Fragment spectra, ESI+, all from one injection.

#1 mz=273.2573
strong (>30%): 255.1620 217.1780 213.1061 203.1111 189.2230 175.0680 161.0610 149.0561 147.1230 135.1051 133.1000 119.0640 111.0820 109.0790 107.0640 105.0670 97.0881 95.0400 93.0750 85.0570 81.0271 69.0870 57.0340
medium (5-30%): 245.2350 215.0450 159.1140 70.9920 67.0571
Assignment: Not annotated. Retention 42.8 min.

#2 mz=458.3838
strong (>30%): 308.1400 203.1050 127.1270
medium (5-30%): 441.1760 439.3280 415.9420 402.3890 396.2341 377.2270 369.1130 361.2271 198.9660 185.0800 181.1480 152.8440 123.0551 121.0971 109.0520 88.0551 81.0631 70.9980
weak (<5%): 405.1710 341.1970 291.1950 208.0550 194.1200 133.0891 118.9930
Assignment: No confident match or formula. Retention 42.8 min.

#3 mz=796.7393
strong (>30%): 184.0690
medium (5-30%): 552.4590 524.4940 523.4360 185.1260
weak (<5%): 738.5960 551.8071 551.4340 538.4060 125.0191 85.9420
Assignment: Ion formula probably C49H98NO6+. Much of the strong signal is not assigned to this ion. Retention 42.8 min.

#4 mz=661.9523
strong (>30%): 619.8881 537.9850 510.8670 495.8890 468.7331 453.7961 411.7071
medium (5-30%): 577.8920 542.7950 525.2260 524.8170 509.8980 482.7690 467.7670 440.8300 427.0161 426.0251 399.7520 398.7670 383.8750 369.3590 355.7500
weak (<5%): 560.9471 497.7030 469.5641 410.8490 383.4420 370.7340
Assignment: Reads as inorganic or metal-containing ion. Confidence 0.65. Retention 42.8 min.

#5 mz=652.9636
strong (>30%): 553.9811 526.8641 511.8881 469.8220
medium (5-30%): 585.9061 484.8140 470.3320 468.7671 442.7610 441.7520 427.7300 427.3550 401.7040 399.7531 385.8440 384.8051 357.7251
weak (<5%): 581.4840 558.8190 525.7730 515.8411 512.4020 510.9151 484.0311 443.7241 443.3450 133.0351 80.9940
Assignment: Reads as inorganic or metal-containing ion. Confidence 0.65. Retention 42.8 min.

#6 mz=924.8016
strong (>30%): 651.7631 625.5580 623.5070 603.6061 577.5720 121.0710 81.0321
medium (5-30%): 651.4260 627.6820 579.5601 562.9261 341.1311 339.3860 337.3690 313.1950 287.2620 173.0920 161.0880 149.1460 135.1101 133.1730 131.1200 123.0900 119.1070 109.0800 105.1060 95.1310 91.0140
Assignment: Ion formula C59H106NO6+; adduct and structure open. Retention 42.8 min.

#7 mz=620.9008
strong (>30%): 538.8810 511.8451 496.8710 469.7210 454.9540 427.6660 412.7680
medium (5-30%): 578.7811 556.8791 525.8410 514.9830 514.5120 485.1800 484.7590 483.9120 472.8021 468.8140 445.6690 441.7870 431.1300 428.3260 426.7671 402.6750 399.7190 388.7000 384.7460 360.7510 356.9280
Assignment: Reads as inorganic or metal-containing ion. Confidence 0.65. Retention 42.8 min.

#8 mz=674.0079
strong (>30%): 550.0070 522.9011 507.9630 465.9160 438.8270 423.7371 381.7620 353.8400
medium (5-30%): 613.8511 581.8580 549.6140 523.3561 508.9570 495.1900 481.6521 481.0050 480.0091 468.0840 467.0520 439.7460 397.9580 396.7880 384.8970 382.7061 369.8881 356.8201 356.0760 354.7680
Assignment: Reads as inorganic or metal-containing ion. Confidence 0.65. Retention 42.8 min.

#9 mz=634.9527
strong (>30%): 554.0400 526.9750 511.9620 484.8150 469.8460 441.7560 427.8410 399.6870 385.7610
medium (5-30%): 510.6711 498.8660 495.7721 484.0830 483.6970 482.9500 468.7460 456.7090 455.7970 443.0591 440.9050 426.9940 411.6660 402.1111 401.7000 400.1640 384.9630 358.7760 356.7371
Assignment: Reads as inorganic or metal-containing ion. Confidence 0.65. Retention 42.8 min.

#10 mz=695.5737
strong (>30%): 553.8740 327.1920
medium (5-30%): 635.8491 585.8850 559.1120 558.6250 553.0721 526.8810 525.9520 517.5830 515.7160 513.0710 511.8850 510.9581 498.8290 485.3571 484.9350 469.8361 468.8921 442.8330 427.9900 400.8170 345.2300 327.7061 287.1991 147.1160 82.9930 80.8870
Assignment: Ion formula probably C47H76NaO2+. Another ion of the same compound would help confirm this. Retention 42.8 min.

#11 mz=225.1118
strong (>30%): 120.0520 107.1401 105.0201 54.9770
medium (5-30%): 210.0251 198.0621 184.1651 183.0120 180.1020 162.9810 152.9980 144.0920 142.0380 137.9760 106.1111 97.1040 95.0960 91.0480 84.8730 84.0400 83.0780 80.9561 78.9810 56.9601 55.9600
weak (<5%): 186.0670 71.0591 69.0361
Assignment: Ion formula C12H17O4+; adduct and structure open. A better scan would help confirm this. Much of the strong signal is not assigned to this ion. Retention 42.8 min.

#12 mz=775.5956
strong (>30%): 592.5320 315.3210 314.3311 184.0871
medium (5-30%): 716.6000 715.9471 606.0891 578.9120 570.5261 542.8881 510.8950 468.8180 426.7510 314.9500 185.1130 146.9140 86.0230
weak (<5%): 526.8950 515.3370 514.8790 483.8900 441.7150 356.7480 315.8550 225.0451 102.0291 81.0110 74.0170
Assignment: Ion formula probably C42H84N2O8P+. Retention 42.8 min.

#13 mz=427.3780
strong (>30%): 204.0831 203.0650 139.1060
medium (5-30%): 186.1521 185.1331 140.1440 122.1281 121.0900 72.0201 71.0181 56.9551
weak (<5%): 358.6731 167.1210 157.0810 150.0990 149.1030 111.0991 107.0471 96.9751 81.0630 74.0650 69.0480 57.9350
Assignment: Ion formula probably C26H51O4+. A better scan would help confirm this. Much of the strong signal is not assigned to this ion. Retention 42.8 min.

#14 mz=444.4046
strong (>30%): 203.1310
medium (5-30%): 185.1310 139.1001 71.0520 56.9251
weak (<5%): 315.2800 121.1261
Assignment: Ion formula C26H54NO4+; adduct and structure open. A better scan would help confirm this. Retention 42.8 min.

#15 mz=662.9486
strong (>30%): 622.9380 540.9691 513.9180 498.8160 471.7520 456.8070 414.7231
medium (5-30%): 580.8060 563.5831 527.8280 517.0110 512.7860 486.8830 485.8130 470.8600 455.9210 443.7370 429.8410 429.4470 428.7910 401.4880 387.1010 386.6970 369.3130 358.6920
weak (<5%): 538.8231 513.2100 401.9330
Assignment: Reads as inorganic or metal-containing ion. Confidence 0.65. Retention 42.8 min.

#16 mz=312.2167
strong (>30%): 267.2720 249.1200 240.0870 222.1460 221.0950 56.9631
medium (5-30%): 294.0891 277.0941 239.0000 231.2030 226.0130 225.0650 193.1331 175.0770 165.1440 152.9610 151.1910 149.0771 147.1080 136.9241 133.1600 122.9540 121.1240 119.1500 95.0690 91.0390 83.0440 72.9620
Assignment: Ion formula probably C17H30NO4+. Much of the strong signal is not assigned to this ion. Retention 42.8 min.

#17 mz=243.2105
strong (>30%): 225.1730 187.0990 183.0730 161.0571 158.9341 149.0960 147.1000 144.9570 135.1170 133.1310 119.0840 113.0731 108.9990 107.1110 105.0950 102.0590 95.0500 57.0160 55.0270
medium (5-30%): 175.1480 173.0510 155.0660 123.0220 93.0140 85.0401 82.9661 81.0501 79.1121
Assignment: Losses from the precursor: C5H8 to 175.1480. Retention 42.8 min.

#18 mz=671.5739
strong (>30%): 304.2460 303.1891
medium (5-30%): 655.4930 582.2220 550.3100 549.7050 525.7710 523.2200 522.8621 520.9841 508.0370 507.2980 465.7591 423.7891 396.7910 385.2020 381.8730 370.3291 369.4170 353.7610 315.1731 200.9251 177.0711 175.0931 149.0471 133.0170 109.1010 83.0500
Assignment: Ion formula C45H76NaO2+; adduct and structure open. A better scan would help confirm this. Much of the strong signal is not assigned to this ion. Retention 42.8 min.

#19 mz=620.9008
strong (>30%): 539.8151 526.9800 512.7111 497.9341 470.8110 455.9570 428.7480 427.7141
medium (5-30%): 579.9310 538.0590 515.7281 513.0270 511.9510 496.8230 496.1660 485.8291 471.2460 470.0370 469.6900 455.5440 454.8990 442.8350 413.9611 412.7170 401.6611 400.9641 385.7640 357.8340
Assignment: Reads as inorganic or metal-containing ion. Confidence 0.65. Retention 42.8 min.

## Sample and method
Source: Homo sapiens
Instrument: Orbitrap Eclipse
Sample: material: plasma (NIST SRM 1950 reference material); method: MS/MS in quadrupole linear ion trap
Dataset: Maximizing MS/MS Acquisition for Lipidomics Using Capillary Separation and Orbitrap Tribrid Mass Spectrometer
